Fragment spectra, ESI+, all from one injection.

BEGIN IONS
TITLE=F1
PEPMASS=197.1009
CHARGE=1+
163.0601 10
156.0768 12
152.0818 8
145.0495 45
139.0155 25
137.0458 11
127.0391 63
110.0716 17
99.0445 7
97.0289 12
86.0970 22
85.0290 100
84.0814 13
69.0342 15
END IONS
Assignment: Small ions: 137.0458 C5H5N4O+. No confident formula. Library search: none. Retention 15 s.

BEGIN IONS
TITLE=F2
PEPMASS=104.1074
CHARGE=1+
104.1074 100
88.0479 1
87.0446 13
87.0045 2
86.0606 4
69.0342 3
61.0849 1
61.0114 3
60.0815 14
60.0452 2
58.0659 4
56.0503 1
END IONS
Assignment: C5H14NO, seen as [M]+; assigned to Choline, C[N+](C)(C)CCO. Retention 17 s.

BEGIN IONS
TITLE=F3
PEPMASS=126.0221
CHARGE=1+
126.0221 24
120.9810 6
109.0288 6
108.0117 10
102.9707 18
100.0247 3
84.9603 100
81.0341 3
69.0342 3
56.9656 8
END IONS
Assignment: Ion formula C2H8NO3S+; adduct and structure open. Some main peaks are unassigned, so the spectrum may be mixed. Retention 17 s.

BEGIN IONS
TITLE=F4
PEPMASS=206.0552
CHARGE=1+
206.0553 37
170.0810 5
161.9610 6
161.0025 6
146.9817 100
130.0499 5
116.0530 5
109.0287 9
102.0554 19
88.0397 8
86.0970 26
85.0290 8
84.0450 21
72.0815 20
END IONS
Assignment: C5H14NNaO4P+; most likely C5H14NO4P as [M+Na]+. No structure assigned. (p = 0.74). Retention 18 s.
Ranked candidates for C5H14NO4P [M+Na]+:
Phosphocholine, C[N+](C)(C)CCOP(=O)([O-])O (27%)
other (73%)
Fragment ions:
m/z 72.0815 C4H10N+
m/z 84.0450 C4H6NO+
m/z 86.0970 C5H12N+
m/z 146.9817 C2H5NaO4P+ (loss of C3H9N)
m/z 206.0553 precursor

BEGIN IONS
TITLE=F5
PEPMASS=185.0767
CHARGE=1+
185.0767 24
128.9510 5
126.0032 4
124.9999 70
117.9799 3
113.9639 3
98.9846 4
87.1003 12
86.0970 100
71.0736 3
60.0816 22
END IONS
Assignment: Ion formula C5H15NO4P+; adduct and structure open. Likely class: Organonitrogen compounds. What was isolated is the M+1 isotope of that ion. (p = 0.98). Retention 18 s.

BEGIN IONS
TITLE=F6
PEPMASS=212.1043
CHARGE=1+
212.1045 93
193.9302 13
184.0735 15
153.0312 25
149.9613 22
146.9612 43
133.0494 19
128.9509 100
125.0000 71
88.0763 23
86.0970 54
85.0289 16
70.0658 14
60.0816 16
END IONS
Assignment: Best ion formula, uncertain: C7H19NO4P+. Retention 18 s.

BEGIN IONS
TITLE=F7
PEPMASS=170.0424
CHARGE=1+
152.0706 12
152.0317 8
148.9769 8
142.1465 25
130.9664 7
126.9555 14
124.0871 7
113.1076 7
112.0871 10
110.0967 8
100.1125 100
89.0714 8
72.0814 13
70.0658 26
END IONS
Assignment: C5H9NNaO4+; most likely C5H9NO4 as [M+Na]+. No structure assigned. Some main peaks are unassigned, so the spectrum may be mixed. Retention 18 s.

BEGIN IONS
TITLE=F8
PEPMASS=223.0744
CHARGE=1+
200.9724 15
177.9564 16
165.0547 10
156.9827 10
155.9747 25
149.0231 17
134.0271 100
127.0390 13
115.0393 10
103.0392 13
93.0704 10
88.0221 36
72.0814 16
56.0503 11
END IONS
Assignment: Tentatively Cystathionine, NC(CCSCC(N)C(=O)O)C(=O)O (C7H14N2O4S, [M+H]+). Likely class: Carboxylic acids and derivatives. (p = 0.57). Retention 19 s.
Ranked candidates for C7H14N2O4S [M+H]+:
Cystathionine, NC(CCSCC(N)C(=O)O)C(=O)O (57%)
other (43%)
Fragment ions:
m/z 56.0503 C3H6N+
m/z 72.0814 C4H10N+
m/z 88.0221 C3H6NS+
m/z 93.0704 C7H9+
m/z 103.0392 C4H7O3+
m/z 115.0393 C5H7O3+
m/z 127.0390 C6H7O3+ (loss of CH8N2OS)
m/z 134.0271 C4H8NO2S+ (loss of C3H7NO2)

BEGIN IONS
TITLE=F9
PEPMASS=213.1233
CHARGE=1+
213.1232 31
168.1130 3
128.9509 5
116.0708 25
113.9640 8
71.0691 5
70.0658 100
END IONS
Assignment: Tentatively Pro-Pro, O=C(O)C1CCCN1C(=O)C1CCCN1 or a related isomer (C10H16N2O3, [M+H]+). (p = 0.54). Retention 21 s.
Ranked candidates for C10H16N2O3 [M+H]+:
Pro-Pro, O=C(O)C1CCCN1C(=O)C1CCCN1 (54%)
other (46%)
Fragment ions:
m/z 70.0658 C4H8N+
m/z 116.0708 C5H10NO2+ (loss of C5H7NO)
m/z 213.1232 precursor

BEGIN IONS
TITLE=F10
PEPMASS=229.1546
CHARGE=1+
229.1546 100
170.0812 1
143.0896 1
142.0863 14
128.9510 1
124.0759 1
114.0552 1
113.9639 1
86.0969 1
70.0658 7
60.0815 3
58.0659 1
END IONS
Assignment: [M]+ of C11H21N2O3, probably Tmap, CC(C(=O)N1CCCC1C(=O)[O-])[N+](C)(C)C. (p = 0.71). Retention 22 s.
Ranked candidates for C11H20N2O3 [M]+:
Tmap, CC(C(=O)N1CCCC1C(=O)[O-])[N+](C)(C)C (71%)
other (29%)
Fragment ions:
m/z 58.0659 C3H8N+
m/z 60.0815 C3H10N+ protonated trimethylamine
m/z 70.0658 C4H8N+ pyrrolinium (proline/pyrrolidine immonium)
m/z 86.0969 C5H12N+
m/z 114.0552 C5H8NO2+
m/z 124.0759 C7H10NO+
m/z 142.0863 C7H12NO2+ (loss of C4H9NO)
m/z 170.0812 C8H12NO3+ (loss of C3H9N)
m/z 229.1546 precursor

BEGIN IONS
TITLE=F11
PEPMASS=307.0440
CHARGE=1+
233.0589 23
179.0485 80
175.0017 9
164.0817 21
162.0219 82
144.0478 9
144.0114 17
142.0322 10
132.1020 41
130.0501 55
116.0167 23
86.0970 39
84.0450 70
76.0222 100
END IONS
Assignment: Small ions: 130.0501 C5H8NO3+, 86.0970 C5H12N+, 84.0450 C4H6NO+. No confident formula. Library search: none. Retention 23 s.

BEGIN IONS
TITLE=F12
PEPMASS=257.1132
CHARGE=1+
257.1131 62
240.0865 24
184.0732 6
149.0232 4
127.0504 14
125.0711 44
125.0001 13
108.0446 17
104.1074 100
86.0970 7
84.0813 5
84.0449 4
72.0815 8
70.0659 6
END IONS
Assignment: Tentatively 1-(beta-Ribofuranosyl)-1,4-dihydronicotinamide, NC(=O)C1=CN(C2OC(CO)C(O)C2O)C=CC1 (C11H16N2O5, [M+H]+). (p = 0.61). Retention 24 s.
Ranked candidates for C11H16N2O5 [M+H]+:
1-(beta-Ribofuranosyl)-1,4-dihydronicotinamide, NC(=O)C1=CN(C2OC(CO)C(O)C2O)C=CC1 (61%)
other (39%)
Fragment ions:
m/z 70.0659 C4H8N+
m/z 72.0815 C4H10N+
m/z 84.0449 C4H6NO+
m/z 84.0813 C5H10N+
m/z 86.0970 C5H12N+
m/z 104.1074 C5H14NO+
m/z 108.0446 C6H6NO+
m/z 125.0711 C6H9N2O+
m/z 127.0504 C5H7N2O2+
m/z 149.0232 C8H5O3+
m/z 240.0865 C11H14NO5+ (loss of NH3)
m/z 257.1131 precursor

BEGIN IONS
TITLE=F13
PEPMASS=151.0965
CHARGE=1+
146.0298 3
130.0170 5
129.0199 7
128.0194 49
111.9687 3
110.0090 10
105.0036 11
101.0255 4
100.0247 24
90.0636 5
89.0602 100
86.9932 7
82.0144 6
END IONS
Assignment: [M+H]+ of C6H14O4, probably Triethylene glycol, OCCOCCOCCO. Likely class: Organooxygen compounds. (p = 0.78). Retention 24 s.
Ranked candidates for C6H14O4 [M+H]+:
Triethylene glycol, OCCOCCOCCO (78%)
other (22%)
Fragment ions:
m/z 89.0602 C4H9O2+ (loss of C2H6O2)

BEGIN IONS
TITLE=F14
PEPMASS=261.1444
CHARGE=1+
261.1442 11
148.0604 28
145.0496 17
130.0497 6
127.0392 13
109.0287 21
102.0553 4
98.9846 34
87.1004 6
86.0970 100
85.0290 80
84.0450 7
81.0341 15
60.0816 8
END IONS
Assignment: C11H21N2O5+; most likely C11H20N2O5 as [M+H]+. No structure assigned. Likely class: Carboxylic acids and derivatives. (p = 0.71). Retention 24 s.
Fragment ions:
m/z 60.0816 C3H10N+
m/z 81.0341 C5H5O+
m/z 84.0450 C4H6NO+
m/z 85.0290 C4H5O2+
m/z 86.0970 C5H12N+
m/z 109.0287 C6H5O2+
m/z 127.0392 C6H7O3+
m/z 130.0497 C5H8NO3+
m/z 145.0496 C6H9O4+
m/z 148.0604 C5H10NO4+
m/z 261.1442 precursor

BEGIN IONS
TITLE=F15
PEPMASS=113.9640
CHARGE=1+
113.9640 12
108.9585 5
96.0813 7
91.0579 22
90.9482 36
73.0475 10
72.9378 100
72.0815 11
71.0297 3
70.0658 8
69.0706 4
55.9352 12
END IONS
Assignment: Likely iron adduct ion: FeC2H4NO+. (p = 0.97). Retention 25 s.

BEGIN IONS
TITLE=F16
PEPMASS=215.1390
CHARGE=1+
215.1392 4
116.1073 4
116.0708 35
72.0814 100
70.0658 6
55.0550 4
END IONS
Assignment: Likely Valylproline, CC(C)C(N)C(=O)N1CCCC1C(=O)O or a close isomer (C10H18N2O3, [M+H]+). Likely class: Carboxylic acids and derivatives. (p = 0.74). Retention 26 s.
Ranked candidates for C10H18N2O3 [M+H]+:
Valylproline, CC(C)C(N)C(=O)N1CCCC1C(=O)O (74%)
other (26%)
Fragment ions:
m/z 70.0658 C4H8N+
m/z 72.0814 C4H10N+
m/z 116.0708 C5H10NO2+ (loss of C5H9NO)
m/z 116.1073 C6H14NO+ (loss of C4H5NO2)
m/z 215.1392 precursor

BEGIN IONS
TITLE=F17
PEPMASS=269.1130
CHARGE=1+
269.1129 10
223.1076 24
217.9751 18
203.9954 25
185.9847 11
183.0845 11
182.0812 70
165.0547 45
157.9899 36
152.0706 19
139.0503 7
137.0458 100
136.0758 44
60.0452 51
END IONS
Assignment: Tentatively Ser-Tyr, NC(CO)C(=O)NC(Cc1ccc(O)cc1)C(=O)O or a related isomer (C12H16N2O5, [M+H]+). Likely class: Carboxylic acids and derivatives. (p = 0.58). Retention 26 s.
Ranked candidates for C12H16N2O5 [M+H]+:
Ser-Tyr, NC(CO)C(=O)NC(Cc1ccc(O)cc1)C(=O)O (58%)
other (42%)
Fragment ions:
m/z 60.0452 C2H6NO+
m/z 136.0758 C8H10NO+
m/z 152.0706 C8H10NO2+
m/z 165.0547 C9H9O3+
m/z 182.0812 C9H12NO3+ (loss of C3H5NO2)
m/z 223.1076 C11H15N2O3+ (loss of CH2O2)
m/z 269.1129 precursor

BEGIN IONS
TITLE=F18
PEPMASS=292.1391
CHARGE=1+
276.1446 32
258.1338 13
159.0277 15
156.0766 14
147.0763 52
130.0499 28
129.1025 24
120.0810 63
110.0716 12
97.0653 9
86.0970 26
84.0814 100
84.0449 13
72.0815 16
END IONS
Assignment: Ion formula C12H22NO7+; adduct and structure open. This scan alone may not settle the call. (p = 0.90). Retention 26 s.
Fragment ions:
m/z 72.0815 C4H10N+
m/z 84.0449 C4H6NO+
m/z 84.0814 C5H10N+
m/z 86.0970 C5H12N+
m/z 97.0653 C6H9O+
m/z 120.0810 C8H10N+
m/z 130.0499 C5H8NO3+

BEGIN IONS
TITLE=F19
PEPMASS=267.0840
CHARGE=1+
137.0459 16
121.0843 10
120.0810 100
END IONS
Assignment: Small ions: 137.0459 C5H5N4O+, 120.0810 C8H10N+. Candidate ion formulas, none certain: C9H11N6O4+ 0.24. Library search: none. Retention 28 s.

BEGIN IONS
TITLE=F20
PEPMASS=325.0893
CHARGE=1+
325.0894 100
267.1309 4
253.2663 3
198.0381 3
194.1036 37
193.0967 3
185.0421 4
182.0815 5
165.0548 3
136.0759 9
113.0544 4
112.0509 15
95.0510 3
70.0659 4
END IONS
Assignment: Small ions: 136.0759 C8H10NO+, 112.0509 C4H6N3O+. No confident formula. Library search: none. Retention 29 s.

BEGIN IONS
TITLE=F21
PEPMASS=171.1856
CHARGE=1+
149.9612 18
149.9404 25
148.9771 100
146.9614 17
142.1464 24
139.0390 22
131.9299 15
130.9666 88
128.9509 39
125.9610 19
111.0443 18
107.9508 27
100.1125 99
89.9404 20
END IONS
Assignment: C10H23N2+; most likely C10H22N2 as [M+H]+. No structure assigned. Some main peaks are unassigned, so the spectrum may be mixed. Retention 29 s.

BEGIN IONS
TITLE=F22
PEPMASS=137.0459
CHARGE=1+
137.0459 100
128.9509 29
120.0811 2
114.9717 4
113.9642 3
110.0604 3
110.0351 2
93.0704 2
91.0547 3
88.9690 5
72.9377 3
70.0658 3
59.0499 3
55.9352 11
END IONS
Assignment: C5H5N4O+; most likely C5H4N4O as [M+H]+. No structure assigned. Retention 29 s.

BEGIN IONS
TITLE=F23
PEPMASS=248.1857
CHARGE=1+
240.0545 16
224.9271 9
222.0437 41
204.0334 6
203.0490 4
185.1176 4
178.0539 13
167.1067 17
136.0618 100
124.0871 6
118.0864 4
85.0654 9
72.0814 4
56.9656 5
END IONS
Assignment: Best ion formula, uncertain: C12H26NO4+. This scan alone may not settle the call. Retention 30 s.

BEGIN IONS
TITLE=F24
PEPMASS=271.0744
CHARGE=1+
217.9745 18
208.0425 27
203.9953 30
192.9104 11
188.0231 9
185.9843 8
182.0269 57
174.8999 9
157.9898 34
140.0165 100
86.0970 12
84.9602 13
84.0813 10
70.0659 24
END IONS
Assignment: Tentatively 3-(Cystein-S-yl)paracetamol, CC(=O)Nc1ccc(O)c(SCC(N)C(=O)O)c1 (C11H14N2O4S, [M+H]+). (p = 0.65). Retention 32 s.
Ranked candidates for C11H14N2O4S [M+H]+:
3-(Cystein-S-yl)paracetamol, CC(=O)Nc1ccc(O)c(SCC(N)C(=O)O)c1 (65%)
CC(=O)Nc1ccc(O)cc1SCC(N)C(=O)O (3%)
other (32%)
Fragment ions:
m/z 70.0659 C4H8N+
m/z 84.0813 C5H10N+
m/z 86.0970 C5H12N+
m/z 140.0165 C6H6NOS+
m/z 182.0269 C8H8NO2S+ (loss of C3H7NO2)
m/z 208.0425 C10H10NO2S+ (loss of CH5NO2)

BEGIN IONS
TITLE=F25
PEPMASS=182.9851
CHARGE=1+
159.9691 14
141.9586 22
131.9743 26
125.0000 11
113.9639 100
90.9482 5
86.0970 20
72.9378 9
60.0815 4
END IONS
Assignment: Likely inorganic or metal-containing ion. (p = 0.80). Retention 33 s.

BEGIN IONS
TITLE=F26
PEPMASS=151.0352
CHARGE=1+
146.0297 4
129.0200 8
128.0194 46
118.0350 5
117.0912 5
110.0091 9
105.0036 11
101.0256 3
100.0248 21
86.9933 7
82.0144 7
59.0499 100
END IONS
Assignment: Likely magnesium adduct ion: MgC5H7N2O2+. This scan alone may not settle the call. (p = 0.77). Retention 34 s.

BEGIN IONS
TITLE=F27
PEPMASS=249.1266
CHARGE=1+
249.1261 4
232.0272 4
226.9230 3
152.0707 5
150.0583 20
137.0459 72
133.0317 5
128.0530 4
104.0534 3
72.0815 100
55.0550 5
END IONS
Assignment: Likely CSCCC(NC(=O)C(N)C(C)C)C(=O)O or a close isomer (C10H20N2O3S, [M+H]+). Likely class: Carboxylic acids and derivatives. (p = 0.75). Retention 34 s.
Ranked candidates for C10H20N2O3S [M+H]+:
CSCCC(NC(=O)C(N)C(C)C)C(=O)O (75%)
other (25%)
Fragment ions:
m/z 55.0550 C4H7+
m/z 72.0815 C4H10N+
m/z 128.0530 C6H10NS+
m/z 133.0317 C5H9O2S+
m/z 150.0583 C5H12NO2S+ (loss of C5H9NO)
m/z 152.0707 C8H10NO2+ (loss of C2H11NOS)
m/z 249.1261 precursor

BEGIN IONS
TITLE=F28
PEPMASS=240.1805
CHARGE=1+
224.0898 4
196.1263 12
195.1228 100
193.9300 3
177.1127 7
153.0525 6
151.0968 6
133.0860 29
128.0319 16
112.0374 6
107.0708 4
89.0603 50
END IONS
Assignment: [M+NH4]+ of C10H22O5, probably 3,6,9,12-Tetraoxatetradecan-1-ol, CCOCCOCCOCCOCCO. (p = 0.72). Retention 35 s.
Ranked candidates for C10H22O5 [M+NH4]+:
3,6,9,12-Tetraoxatetradecan-1-ol, CCOCCOCCOCCOCCO (72%)
other (28%)
Fragment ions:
m/z 89.0603 C4H9O2+
m/z 107.0708 C4H11O3+
m/z 151.0968 C6H15O4+ (loss of C4H11NO)
m/z 177.1127 C8H17O4+ (loss of C2H9NO)
m/z 195.1228 C8H19O5+ (loss of C2H7N)

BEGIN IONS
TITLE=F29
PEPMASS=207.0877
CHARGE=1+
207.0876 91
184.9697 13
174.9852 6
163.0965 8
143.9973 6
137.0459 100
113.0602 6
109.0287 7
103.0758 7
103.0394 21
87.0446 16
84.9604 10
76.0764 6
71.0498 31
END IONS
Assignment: C9H11N4O2+; most likely C9H10N4O2 as [M+H]+. No structure assigned. (p = 0.80). Retention 35 s.
Ranked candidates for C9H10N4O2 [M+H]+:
CC(=O)CCn1cnc2c(=O)[nH]cnc21 (in silico) (9%)
CC(=O)CCn1cnc2nc[nH]c(=O)c21 (in silico) (5%)
9-(oxolan-2-yl)-1H-purin-6-one, O=c1[nH]cnc2c1ncn2C1CCCO1 (4%)
9-[(Z)-4-hydroxybut-2-enyl]-1H-purin-6-one, O=c1[nH]cnc2c1ncn2CC=CCO (3%)
other (79%)
Fragment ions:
m/z 71.0498 C4H7O+
m/z 87.0446 C4H7O2+
m/z 109.0287 C6H5O2+ (loss of C3H6N4)
m/z 113.0602 C6H9O2+ (loss of C3H2N4)
m/z 137.0459 C5H5N4O+ (loss of C4H6O)
m/z 207.0876 precursor

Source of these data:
Sample origin: Homo sapiens
Mass spectrometer: Q Exactive
Study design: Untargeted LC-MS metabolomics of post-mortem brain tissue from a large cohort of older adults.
Run details: material: brain tissue
Title: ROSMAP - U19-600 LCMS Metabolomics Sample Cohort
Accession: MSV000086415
